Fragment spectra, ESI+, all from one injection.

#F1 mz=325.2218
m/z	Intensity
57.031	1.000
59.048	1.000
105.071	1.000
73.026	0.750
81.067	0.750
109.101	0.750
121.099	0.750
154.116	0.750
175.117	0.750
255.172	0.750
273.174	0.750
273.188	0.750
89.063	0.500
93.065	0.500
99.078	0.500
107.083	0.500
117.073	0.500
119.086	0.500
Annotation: Fragments with one fitting formula: 119.086 C9H11+, 59.048 C3H7O+. RT = 48 s

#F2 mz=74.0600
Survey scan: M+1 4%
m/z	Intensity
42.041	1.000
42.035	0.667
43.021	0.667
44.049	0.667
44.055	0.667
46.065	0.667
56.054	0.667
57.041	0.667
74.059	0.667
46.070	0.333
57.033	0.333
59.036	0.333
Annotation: Best ion formula, uncertain: C3H8NO+. Some main peaks are unassigned, so the spectrum may be mixed. RT = 48 s

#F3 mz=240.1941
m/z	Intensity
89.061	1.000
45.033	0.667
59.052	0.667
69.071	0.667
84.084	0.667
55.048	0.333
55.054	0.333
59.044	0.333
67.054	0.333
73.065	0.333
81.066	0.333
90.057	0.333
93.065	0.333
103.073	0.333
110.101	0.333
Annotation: Best ion formula, uncertain: C12H27NNaO2+. This ion alone may not settle the call. Some main peaks are unassigned, so the spectrum may be mixed. The spectrum may be mixed. RT = 48 s

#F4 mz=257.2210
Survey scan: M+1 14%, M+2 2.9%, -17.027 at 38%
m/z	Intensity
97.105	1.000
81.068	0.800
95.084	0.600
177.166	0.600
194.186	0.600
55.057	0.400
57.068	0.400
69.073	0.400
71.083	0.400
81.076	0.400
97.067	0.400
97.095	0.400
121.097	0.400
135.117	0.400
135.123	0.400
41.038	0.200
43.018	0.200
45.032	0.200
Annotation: Best ion formula, uncertain: C14H29N2O2+. This spectrum alone may not be enough to confirm it. Some main peaks are unassigned, so the spectrum may be mixed. RT = 48 s

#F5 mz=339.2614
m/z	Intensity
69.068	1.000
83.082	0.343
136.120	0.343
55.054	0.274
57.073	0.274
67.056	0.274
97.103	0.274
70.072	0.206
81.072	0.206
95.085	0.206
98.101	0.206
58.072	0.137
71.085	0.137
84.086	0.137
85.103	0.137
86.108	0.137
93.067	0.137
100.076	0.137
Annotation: Fragments with one fitting formula: 71.085 C5H11+, 69.068 C5H9+, 55.054 C4H7+. The spectrum may be mixed. RT = 48 s

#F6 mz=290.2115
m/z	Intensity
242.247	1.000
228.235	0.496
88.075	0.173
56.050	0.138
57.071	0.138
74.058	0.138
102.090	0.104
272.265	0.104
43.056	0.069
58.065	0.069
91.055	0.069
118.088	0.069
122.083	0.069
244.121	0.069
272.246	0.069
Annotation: Best ion formula, uncertain: C18H28NO2+. This spectrum alone may not be enough to confirm it. Some main peaks are unassigned, so the spectrum may be mixed. RT = 49 s

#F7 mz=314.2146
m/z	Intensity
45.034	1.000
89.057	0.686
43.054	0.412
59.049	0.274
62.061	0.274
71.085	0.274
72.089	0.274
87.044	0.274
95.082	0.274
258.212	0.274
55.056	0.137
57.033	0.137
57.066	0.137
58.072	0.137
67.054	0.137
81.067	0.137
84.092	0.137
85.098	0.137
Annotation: Fragments with one fitting formula: 87.044 C4H7O2+, 71.085 C5H11+, 62.061 C2H8NO+, 59.049 C3H7O+, 57.033 C3H5O+, 45.034 C2H5O+, 43.054 C3H7+. The spectrum may be mixed. RT = 49 s

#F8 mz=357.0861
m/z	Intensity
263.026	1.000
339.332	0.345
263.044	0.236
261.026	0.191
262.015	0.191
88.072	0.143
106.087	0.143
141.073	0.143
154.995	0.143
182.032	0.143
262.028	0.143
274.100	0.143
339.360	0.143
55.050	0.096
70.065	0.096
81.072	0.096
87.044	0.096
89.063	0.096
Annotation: Fragments with one fitting formula: 106.087 C4H12NO2+, 87.044 C4H7O2+, 70.065 C4H8N+. RT = 49 s

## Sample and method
Source: Homo sapiens
Mass spectrometer: ABI Sciex 6600 TripleTOF
Material: Cultured cells
Genotype: circLARP2 knockout
Strain: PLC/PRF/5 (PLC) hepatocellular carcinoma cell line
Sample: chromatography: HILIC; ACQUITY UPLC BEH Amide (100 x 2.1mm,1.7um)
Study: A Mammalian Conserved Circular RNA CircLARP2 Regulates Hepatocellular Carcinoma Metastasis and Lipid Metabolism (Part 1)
